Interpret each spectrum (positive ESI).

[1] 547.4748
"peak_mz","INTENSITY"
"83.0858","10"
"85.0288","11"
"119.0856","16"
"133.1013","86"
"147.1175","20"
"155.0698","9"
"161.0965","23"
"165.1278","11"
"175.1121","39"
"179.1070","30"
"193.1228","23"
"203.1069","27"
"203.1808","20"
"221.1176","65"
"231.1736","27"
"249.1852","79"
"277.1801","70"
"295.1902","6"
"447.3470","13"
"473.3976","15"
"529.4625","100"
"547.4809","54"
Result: Precursor loses H2O to 529.4625. Tentative formulas, best first: C35H63O4+ (score 0.88, explains 100%). If C35H63O4+: assigned ions: 529.4625 C35H61O3+, 249.1852 C16H25O2+, 133.1013 C10H13+. Eluted at 453 s.

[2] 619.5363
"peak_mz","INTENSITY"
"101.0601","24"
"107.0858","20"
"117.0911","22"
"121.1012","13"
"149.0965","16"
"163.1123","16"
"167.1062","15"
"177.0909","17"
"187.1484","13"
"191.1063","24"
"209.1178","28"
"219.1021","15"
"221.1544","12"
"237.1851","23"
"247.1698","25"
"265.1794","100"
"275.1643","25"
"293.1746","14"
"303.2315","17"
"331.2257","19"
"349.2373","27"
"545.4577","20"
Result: By mass alone: 163.1123 C11H15O+, 149.0965 C10H13O+, 121.1012 C9H13+, 107.0858 C8H11+, 101.0601 C5H9O2+. Eluted at 456 s.

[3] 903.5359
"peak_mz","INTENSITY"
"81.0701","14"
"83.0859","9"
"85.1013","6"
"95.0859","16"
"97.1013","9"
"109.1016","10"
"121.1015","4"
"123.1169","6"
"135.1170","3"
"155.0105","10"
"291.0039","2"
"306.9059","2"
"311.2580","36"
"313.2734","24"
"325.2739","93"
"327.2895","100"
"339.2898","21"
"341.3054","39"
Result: By mass alone: 123.1169 C9H15+, 109.1016 C8H13+, 97.1013 C7H13+, 95.0859 C7H11+, 85.1013 C6H13+, 83.0859 C6H11+, 81.0701 C6H9+. Eluted at 465 s.

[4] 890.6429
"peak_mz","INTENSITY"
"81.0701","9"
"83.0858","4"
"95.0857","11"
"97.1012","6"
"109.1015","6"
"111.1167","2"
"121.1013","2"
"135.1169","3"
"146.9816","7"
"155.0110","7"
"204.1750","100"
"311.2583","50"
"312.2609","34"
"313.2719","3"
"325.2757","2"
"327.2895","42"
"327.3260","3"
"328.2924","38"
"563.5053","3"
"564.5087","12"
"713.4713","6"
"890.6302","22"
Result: By mass alone: 109.1015 C8H13+, 97.1012 C7H13+, 95.0857 C7H11+, 81.0701 C6H9+. Eluted at 464 s.

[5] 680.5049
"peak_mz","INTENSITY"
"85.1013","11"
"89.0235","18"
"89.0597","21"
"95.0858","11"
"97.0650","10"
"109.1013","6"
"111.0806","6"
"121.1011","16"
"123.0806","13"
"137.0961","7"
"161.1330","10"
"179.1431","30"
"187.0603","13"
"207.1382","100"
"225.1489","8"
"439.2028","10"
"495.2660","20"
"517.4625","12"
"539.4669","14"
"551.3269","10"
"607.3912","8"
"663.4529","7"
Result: By mass alone: 161.1330 C12H17+, 121.1011 C9H13+, 109.1013 C8H13+, 95.0858 C7H11+, 89.0597 C4H9O2+, 89.0235 C3H5O3+, 85.1013 C6H13+. Often a marker: 89.0597 (polyethylene glycol unit); isomers are possible. Tentative formulas, best first: C46H66NO3+ (score 0.11, explains 75%). Eluted at 459 s.

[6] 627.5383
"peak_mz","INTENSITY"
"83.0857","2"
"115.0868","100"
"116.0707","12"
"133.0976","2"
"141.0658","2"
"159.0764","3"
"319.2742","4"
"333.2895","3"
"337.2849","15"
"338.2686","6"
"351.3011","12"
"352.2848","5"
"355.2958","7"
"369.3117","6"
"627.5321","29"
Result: By mass alone: 116.0707 C5H10NO2+, 115.0868 C5H11N2O+. Eluted at 460 s.

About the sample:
Sample origin: Amycolatopsis
Instrument: Q-Exactive
Study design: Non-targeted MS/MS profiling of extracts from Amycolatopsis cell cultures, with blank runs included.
Preparation in this study: Cell culture extracts analysed by LC-MS/MS on a Q-Exactive instrument.
Sample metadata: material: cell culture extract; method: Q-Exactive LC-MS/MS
Title: Amycolatopsis Extracts
